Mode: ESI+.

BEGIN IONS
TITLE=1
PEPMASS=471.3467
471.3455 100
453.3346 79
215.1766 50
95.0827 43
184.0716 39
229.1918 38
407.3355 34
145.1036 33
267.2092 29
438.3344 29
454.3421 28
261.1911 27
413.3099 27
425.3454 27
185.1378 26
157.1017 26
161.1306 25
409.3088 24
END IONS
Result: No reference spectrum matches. No confident formula. Precursor loses H2O to 453.3346. Observed at 9.2 min.

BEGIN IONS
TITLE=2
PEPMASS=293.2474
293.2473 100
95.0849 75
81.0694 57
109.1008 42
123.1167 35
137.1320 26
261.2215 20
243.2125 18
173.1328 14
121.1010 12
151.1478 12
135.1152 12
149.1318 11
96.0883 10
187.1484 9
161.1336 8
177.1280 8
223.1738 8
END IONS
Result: Tentatively the lipid FA 18:3 methyl ester (C19H32O2, [M+H]+). Observed at 9.2 min.
Peaks: 81.0694 C6H9+ | 95.0849 C7H11+ (loss of C12H22O2) | 109.1008 C8H13+ (loss of C11H20O2) | 121.1010 C9H13+ (loss of C10H20O2) | 123.1167 C9H15+ (loss of C10H18O2) | 137.1320 C10H17+ (loss of C9H16O2) | 149.1318 C11H17+ (loss of C8H16O2) | 151.1478 C11H19+ (loss of C8H14O2) | 261.2215 C18H29O+ (loss of CH4O) | 293.2473 C19H33O2+ precursor

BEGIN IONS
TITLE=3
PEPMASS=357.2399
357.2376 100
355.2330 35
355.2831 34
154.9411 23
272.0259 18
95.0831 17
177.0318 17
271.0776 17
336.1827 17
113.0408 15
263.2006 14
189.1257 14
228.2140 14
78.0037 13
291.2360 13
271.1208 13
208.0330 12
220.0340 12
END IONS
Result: Ion formula probably C21H34NaO3+. A better scan would help confirm this. Some main peaks are unassigned, so the spectrum may be mixed. Observed at 9.0 min.

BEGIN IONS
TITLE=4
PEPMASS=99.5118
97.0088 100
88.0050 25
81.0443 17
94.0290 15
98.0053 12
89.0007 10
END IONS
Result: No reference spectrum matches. No confident formula. Observed at 9.3 min.

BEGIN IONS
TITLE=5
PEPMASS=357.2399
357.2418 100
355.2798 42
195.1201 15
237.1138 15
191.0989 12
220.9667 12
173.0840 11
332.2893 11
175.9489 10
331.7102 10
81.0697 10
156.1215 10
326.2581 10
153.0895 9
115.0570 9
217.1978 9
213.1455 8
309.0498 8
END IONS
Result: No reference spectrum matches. No confident formula. Small ions: 81.0697 C6H9+. Observed at 9.0 min.

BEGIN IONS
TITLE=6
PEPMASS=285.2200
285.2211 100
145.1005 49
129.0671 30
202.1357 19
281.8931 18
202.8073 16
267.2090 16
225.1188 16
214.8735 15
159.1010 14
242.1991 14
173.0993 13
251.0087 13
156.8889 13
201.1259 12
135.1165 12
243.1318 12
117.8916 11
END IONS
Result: Composition C20H29O+; not identified further. A better scan would help confirm this. Observed at 9.4 min.

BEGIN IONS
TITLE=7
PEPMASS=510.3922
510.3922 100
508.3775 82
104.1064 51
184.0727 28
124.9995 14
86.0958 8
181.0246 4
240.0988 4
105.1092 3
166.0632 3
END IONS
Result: Composition C26H57NO6P+; not identified further. Observed at 9.0 min.
Peaks: 86.0958 C5H12N+ | 104.1064 C5H14NO+ | 124.9995 C2H6O4P+ | 181.0246 C5H10O5P+ | 184.0727 C5H15NO4P+ | 240.0988 C8H19NO5P+ | 510.3922 C26H57NO6P+ precursor

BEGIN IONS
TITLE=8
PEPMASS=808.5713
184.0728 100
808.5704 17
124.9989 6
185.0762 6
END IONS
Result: Tentatively CCCCCCCCCCCCCCCC(=O)OCC(COP(=O)([O-])OCC[N+](C)(C)C)OC(=O)CCCCCCCC1OOC(CCCCCCCC)O1 or a related isomer (C42H82NO11P, [M+H]+). Class: Glycerophospholipids. Observed at 9.3 min.
Peaks: 124.9989 C2H6O4P+ | 184.0728 C5H15NO4P+

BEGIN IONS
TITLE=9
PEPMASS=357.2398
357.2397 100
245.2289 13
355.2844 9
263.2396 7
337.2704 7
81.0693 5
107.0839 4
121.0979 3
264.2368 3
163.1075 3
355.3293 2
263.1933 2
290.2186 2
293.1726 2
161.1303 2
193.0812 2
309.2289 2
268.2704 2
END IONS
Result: Ion formula probably C21H34NaO3+. A better scan would help confirm this. Observed at 9.4 min.

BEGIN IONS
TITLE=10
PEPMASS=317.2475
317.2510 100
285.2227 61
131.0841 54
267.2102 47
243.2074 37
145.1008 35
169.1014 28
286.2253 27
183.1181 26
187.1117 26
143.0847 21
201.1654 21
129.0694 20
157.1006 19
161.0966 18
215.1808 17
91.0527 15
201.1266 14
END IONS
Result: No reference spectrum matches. No confident formula. Small ions: 157.1006 C12H13+, 145.1008 C11H13+, 143.0847 C11H11+, 129.0694 C10H9+. Observed at 9.2 min.

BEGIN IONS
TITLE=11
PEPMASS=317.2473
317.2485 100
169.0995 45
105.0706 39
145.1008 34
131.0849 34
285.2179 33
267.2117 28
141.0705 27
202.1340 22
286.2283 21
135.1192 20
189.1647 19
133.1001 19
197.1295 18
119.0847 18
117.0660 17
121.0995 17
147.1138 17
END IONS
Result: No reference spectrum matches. No confident formula. Small ions: 145.1008 C11H13+, 131.0849 C10H11+, 119.0847 C9H11+, 117.0660 C4H9N2O2+. Observed at 9.2 min.

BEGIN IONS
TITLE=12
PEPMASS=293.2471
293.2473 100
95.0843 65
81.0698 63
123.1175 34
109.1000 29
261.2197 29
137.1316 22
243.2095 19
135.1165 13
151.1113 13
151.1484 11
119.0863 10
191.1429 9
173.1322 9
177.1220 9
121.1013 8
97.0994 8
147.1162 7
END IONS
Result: Tentatively the lipid FA 18:3 methyl ester (C19H32O2, [M+H]+). Observed at 9.2 min.
Peaks: 81.0698 C6H9+ | 95.0843 C7H11+ (loss of C12H22O2) | 109.1000 C8H13+ (loss of C11H20O2) | 121.1013 C9H13+ (loss of C10H20O2) | 123.1175 C9H15+ (loss of C10H18O2) | 135.1165 C10H15+ (loss of C9H18O2) | 137.1316 C10H17+ (loss of C9H16O2) | 147.1162 C11H15+ (loss of C8H18O2) | 151.1113 C10H15O+ (loss of C9H18O) | 151.1484 C11H19+ (loss of C8H14O2) | 191.1429 C13H19O+ (loss of C6H14O) | 243.2095 C18H27+ (loss of CH6O2) | 261.2197 C18H29O+ (loss of CH4O) | 293.2473 C19H33O2+ precursor

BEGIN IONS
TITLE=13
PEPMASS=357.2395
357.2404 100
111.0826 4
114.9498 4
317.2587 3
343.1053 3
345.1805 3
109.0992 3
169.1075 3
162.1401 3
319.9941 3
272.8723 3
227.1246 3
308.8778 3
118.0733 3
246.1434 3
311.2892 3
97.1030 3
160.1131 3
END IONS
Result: Ion formula probably C21H34NaO3+. A better scan would help confirm this. Observed at 9.2 min.

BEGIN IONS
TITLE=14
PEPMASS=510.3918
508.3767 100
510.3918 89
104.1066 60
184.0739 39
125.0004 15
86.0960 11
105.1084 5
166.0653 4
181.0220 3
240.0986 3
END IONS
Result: Composition C26H57NO6P+; not identified further. Observed at 9.0 min.

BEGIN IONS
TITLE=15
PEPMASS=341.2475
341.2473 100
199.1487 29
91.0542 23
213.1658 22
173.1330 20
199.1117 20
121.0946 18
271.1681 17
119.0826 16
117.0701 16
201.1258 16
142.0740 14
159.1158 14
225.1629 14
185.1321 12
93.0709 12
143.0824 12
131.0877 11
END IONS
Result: Composition C23H33O2+; not identified further. Observed at 9.1 min.

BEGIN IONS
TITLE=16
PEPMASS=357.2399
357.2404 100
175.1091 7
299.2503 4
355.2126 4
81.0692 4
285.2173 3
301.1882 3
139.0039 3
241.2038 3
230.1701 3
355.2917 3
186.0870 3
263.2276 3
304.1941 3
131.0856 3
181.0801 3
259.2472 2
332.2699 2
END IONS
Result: Ion formula probably C21H34NaO3+. Observed at 9.4 min.

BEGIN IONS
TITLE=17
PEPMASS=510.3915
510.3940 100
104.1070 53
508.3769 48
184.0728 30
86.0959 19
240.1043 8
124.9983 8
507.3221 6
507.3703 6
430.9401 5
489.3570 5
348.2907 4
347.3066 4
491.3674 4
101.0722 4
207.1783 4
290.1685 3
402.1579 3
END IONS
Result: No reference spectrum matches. No confident formula. Small ions: 104.1070 C5H14NO+, 86.0959 C5H12N+. Observed at 9.0 min.

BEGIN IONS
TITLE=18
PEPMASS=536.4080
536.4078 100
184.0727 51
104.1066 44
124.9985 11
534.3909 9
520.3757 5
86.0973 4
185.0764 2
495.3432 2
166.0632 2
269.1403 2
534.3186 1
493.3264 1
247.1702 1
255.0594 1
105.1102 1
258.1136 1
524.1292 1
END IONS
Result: Tentatively the lipid LPC O-20:1 (C28H58NO6P, [M+H]+). Observed at 9.1 min.
Peaks: 104.1066 C5H14NO+ | 124.9985 C2H6O4P+ | 184.0727 C5H15NO4P+ | 520.3757 C27H55NO6P+ (loss of CH4) | 536.4078 C28H59NO6P+ precursor

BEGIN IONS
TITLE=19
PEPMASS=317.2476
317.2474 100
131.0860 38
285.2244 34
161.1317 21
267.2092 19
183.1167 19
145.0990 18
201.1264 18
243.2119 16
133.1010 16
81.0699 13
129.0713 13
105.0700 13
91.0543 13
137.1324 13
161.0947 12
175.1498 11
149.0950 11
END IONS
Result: Ion C21H33O2+, likely [M+H]+ of C21H32O2; structure open. Class: Fatty Acyls. Observed at 9.4 min.
Peaks: 81.0699 C6H9+ | 91.0543 C7H7+ | 105.0700 C8H9+ | 131.0860 C10H11+ (loss of C11H22O2) | 133.1010 C10H13+ (loss of C11H20O2) | 137.1324 C10H17+ (loss of C11H16O2) | 149.0950 C10H13O+ (loss of C11H20O) | 161.0947 C11H13O+ (loss of C10H20O) | 161.1317 C12H17+ (loss of C9H16O2) | 201.1264 C14H17O+ (loss of C7H16O) | 267.2092 C20H27+ (loss of CH6O2) | 317.2474 C21H33O2+ precursor

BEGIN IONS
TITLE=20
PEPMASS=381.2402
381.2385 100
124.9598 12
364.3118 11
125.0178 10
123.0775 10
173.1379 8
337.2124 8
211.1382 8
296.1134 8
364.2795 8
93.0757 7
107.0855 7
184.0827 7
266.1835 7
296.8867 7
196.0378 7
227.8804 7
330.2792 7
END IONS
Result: Ion formula probably C23H34NaO3+. A better scan would help confirm this. Observed at 9.1 min.

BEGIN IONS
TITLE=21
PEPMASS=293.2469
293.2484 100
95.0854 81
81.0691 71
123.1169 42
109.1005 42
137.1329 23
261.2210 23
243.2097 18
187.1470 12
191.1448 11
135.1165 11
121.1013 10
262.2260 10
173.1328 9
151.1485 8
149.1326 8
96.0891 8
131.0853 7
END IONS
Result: Tentatively the lipid FA 18:3 methyl ester (C19H32O2, [M+H]+). Observed at 9.2 min.
Peaks: 81.0691 C6H9+ | 95.0854 C7H11+ (loss of C12H22O2) | 109.1005 C8H13+ (loss of C11H20O2) | 121.1013 C9H13+ (loss of C10H20O2) | 123.1169 C9H15+ (loss of C10H18O2) | 131.0853 C10H11+ (loss of C9H22O2) | 135.1165 C10H15+ (loss of C9H18O2) | 137.1329 C10H17+ (loss of C9H16O2) | 149.1326 C11H17+ (loss of C8H16O2) | 151.1485 C11H19+ (loss of C8H14O2) | 243.2097 C18H27+ (loss of CH6O2) | 261.2210 C18H29O+ (loss of CH4O) | 293.2484 C19H33O2+ precursor

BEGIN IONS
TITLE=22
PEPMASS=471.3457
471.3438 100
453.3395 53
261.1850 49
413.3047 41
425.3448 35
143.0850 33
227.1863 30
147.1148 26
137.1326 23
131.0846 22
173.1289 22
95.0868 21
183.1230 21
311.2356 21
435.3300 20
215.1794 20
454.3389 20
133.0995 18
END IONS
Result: Composition C30H47O4+; not identified further. Observed at 9.2 min.

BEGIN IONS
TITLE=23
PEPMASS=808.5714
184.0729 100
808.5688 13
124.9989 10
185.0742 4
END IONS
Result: Tentatively CCCCCCCCCCCCCCCC(=O)OCC(COP(=O)([O-])OCC[N+](C)(C)C)OC(=O)CCCCCCCC1OOC(CCCCCCCC)O1 or a related isomer (C42H82NO11P, [M+H]+). Observed at 9.3 min.
Peaks: 124.9989 C2H6O4P+ | 184.0729 C5H15NO4P+ | 808.5688 C42H83NO11P+ precursor

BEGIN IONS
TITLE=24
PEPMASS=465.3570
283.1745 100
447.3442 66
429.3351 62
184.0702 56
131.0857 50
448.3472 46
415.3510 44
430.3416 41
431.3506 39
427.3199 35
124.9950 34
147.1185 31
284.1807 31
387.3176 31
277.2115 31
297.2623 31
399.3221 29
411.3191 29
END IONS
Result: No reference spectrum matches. No confident formula. Precursor loses 2 H2O to 429.3351. Small ions: 131.0857 C10H11+. Observed at 9.4 min.

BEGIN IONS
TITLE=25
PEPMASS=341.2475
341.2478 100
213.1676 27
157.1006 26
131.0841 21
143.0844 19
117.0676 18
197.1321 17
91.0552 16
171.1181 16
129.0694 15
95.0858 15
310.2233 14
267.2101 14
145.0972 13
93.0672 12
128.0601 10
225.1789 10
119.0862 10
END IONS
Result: Composition C23H33O2+; not identified further. Observed at 9.1 min.

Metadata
Organism: Homo sapiens
MS platform: maXis 4G
Preparation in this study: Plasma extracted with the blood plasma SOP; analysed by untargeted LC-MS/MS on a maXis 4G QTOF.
Clinical group: healthy
Material: blood plasma
Study: Nobel twin study blood plasma
Tags: blood, serum, twins, NAFLD, Cirrhosis
